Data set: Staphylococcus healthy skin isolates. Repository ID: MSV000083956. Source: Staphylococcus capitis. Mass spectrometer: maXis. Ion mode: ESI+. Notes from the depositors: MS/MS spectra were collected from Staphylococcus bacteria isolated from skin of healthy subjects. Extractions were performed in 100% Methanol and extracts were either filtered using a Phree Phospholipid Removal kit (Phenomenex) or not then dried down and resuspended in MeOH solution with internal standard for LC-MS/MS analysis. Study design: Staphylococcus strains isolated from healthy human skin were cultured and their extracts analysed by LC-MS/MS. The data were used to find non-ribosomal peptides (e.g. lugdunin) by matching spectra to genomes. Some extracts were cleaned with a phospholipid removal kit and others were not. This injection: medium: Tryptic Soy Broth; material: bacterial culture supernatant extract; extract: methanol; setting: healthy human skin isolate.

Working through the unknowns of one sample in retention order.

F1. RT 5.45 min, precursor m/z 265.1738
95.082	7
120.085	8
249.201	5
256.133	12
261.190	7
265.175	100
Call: Ion formula probably C14H26NaO3+. Another ion of the same compound would help confirm this.

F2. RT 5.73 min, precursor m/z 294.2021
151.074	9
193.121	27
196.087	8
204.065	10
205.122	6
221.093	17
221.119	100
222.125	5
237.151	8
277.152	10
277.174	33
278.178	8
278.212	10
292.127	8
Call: Ion formula C17H28NO3+; adduct and structure open. This scan alone may not settle the call.
Assigned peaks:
221.119 = C13H17O3+ (loss of C4H11N)
205.122 = C13H17O2+ (loss of C4H11NO)
193.121 = C12H17O2+
151.074 = C9H11O2+

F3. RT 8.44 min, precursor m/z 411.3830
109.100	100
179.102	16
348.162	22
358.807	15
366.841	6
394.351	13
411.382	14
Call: Candidate ion formulas, none certain: C26H51O3+ (35% of fragment height).
